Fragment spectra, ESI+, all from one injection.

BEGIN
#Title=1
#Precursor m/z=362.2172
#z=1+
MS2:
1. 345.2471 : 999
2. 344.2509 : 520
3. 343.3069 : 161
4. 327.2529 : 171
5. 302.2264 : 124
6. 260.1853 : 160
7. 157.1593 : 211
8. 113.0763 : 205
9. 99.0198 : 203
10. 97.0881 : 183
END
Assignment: Ion formula C17H32NO7+; adduct and structure open. A better scan would help confirm this. Some main peaks are unassigned, so the spectrum may be mixed. Retention time: 7.1 min.

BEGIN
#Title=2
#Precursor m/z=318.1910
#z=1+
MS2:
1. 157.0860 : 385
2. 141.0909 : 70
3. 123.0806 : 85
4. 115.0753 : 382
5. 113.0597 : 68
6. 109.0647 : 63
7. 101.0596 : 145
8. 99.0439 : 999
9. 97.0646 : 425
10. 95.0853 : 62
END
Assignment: C15H28NO6+; most likely C15H24O6 as [M+NH4]+. No structure assigned. Estimated probability 0.87. Retention time: 7.1 min.
Candidates for C15H24O6 [M+NH4]+, with the chance of each: CC=COC1C(C2COC(C)(C)O2)OC2OC(C)(C)OC21, p=11%; none of these, p=89%
Peaks: m/z 95.0853 C7H11+; m/z 97.0646 C6H9O+; m/z 99.0439 C5H7O2+; m/z 101.0596 C5H9O2+; m/z 109.0647 C7H9O+; m/z 113.0597 C6H9O2+; m/z 115.0753 C6H11O2+; m/z 123.0806 C8H11O+; m/z 141.0909 C8H13O2+; m/z 157.0860 C8H13O3+

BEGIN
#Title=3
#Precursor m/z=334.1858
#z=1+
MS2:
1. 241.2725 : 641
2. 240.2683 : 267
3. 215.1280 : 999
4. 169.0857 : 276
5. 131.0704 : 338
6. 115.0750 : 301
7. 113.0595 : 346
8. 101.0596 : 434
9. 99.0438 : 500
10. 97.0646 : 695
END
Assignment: C15H28NO7+; most likely C15H24O7 as [M+NH4]+. No structure assigned. A better scan would help confirm this. Estimated probability 0.75. Retention time: 7.1 min.
Peaks: m/z 97.0646 C6H9O+; m/z 99.0438 C5H7O2+; m/z 101.0596 C5H9O2+; m/z 113.0595 C6H9O2+; m/z 115.0750 C6H11O2+; m/z 131.0704 C6H11O3+; m/z 169.0857 C9H13O3+; m/z 215.1280 C11H19O4+

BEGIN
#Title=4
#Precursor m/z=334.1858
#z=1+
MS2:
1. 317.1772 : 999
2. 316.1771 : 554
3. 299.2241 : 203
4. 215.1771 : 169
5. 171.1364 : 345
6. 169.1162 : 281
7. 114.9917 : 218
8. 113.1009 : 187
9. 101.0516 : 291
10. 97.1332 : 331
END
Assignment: Ion formula probably C15H28NO7+. A better scan would help confirm this. Some main peaks are unassigned, so the spectrum may be mixed. Retention time: 7.2 min.

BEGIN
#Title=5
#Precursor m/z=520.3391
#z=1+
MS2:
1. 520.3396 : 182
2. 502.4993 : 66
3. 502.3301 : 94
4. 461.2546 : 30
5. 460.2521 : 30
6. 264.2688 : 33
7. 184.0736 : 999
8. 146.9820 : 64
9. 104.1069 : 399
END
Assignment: C26H51NO7P+; most likely C26H50NO7P as [M+H]+. No structure assigned. Estimated probability 0.95. Retention time: 7.2 min.
Peaks: m/z 104.1069 C5H14NO+; m/z 184.0736 C5H15NO4P+; m/z 502.3301 C26H49NO6P+ (H2O lost); m/z 520.3396 precursor

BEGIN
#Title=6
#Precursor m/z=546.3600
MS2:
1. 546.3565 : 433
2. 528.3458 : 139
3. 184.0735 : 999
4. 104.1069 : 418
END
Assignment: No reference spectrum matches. Tentative formulas, best first: C35H48NO4+, score 0.28. Low-mass fragments fit 104.1069 C5H14NO+. Commonly read as 104.1069 (choline), though other structures fit. Retention time: 7.2 min.

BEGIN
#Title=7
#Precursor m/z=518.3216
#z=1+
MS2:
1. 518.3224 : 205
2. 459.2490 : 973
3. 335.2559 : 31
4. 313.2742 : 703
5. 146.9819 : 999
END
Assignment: Tentatively the lipid LPC 16:0 (C24H50NO7P, [M+Na]+). Estimated probability 0.64. Retention time: 7.2 min.
Peaks: m/z 146.9819 C2H5NaO4P+; m/z 313.2742 C19H37O3+; m/z 459.2490 C21H41NaO7P+ (C3H9N lost); m/z 518.3224 precursor

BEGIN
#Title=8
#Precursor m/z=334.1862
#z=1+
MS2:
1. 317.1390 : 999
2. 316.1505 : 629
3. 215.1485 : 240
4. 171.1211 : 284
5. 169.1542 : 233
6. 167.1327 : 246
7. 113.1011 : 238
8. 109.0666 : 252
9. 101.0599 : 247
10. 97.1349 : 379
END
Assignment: Ion formula C15H28NO7+; adduct and structure open. A better scan would help confirm this. Some main peaks are unassigned, so the spectrum may be mixed. Retention time: 7.3 min.

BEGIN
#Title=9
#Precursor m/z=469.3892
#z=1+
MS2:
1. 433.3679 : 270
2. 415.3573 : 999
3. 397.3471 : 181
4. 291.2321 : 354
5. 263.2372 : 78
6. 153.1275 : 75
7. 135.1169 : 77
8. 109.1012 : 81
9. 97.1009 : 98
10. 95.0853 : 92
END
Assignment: C28H53O5+; most likely C28H52O5 as [M+H]+. No structure assigned. Estimated probability 0.71. Retention time: 7.3 min.
Peaks: m/z 95.0853 C7H11+; m/z 97.1009 C7H13+; m/z 109.1012 C8H13+; m/z 135.1169 C10H15+; m/z 153.1275 C10H17O+; m/z 263.2372 C18H31O+; m/z 397.3471 C28H45O+ (H8O4 lost); m/z 415.3573 C28H47O2+ (3 H2O lost); m/z 433.3679 C28H49O3+ (2 H2O lost)

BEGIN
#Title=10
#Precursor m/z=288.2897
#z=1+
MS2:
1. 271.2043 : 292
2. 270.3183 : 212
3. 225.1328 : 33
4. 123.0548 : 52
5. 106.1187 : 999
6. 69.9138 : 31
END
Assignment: Ion formula probably C17H38NO2+. Some main peaks are unassigned, so the spectrum may be mixed. Retention time: 7.4 min.

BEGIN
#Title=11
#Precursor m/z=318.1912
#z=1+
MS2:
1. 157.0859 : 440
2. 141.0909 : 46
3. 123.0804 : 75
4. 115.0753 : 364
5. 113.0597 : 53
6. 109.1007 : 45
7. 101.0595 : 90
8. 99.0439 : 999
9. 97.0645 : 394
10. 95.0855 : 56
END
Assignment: C15H28NO6+; most likely C15H24O6 as [M+NH4]+. No structure assigned. Estimated probability 0.87. Retention time: 7.4 min.
Candidates for C15H24O6 [M+NH4]+, with the chance of each: CC=COC1C(C2COC(C)(C)O2)OC2OC(C)(C)OC21, p=11%; none of these, p=89%
Peaks: m/z 95.0855 C7H11+; m/z 97.0645 C6H9O+; m/z 99.0439 C5H7O2+; m/z 101.0595 C5H9O2+; m/z 109.1007 C8H13+; m/z 113.0597 C6H9O2+; m/z 115.0753 C6H11O2+; m/z 123.0804 C8H11O+; m/z 141.0909 C8H13O2+; m/z 157.0859 C8H13O3+

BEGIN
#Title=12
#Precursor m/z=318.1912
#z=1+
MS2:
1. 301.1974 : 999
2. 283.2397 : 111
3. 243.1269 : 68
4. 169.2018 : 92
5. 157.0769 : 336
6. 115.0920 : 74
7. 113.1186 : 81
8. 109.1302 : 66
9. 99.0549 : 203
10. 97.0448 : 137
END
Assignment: Ion formula C15H28NO6+; adduct and structure open. A better scan would help confirm this. Some main peaks are unassigned, so the spectrum may be mixed. Retention time: 7.4 min.

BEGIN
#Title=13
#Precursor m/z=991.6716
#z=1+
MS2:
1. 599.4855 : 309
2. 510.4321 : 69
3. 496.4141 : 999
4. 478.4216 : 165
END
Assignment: Ion formula C48H101N2O14P2+; adduct and structure open. A better scan would help confirm this. Estimated probability 0.96. Retention time: 7.5 min.
Peaks: m/z 510.4321 C34H56NO2+

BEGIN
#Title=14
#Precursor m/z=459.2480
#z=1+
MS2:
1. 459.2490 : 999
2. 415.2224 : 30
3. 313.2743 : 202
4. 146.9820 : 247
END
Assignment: Tentatively C=COP(=O)(O)OCC(O)COC(=O)CCCCCCCCCCCCCCC or a related isomer (C21H41O7P, [M+Na]+). Estimated probability 0.51. Retention time: 7.5 min.
Candidates for C21H41O7P [M+Na]+, with the chance of each: C=COP(=O)(O)OCC(O)COC(=O)CCCCCCCCCCCCCCC, p=25%; CCCCCCCCCCCCCCCC(=O)OCC(O)COP1(=O)OCCO1 (in silico), p=10%; none of these, p=65%
Peaks: m/z 146.9820 C2H5NaO4P+; m/z 313.2743 C19H37O3+; m/z 415.2224 C19H37NaO6P+ (C2H4O lost); m/z 459.2490 precursor

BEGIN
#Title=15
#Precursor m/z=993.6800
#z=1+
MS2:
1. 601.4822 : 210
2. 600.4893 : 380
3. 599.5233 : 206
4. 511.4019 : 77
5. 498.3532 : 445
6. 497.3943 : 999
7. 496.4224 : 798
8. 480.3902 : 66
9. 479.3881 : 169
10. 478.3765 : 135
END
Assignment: Ion formula probably C48H101N2O14P2+. The selected precursor is its M+2 isotope peak. Estimated probability 0.64. Retention time: 7.6 min.

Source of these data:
Organism: Homo sapiens
Instrument: LTQ Velos ETD
Method: LC-MS/MS lipidomics, positive mode
Material: blood plasma
Dataset: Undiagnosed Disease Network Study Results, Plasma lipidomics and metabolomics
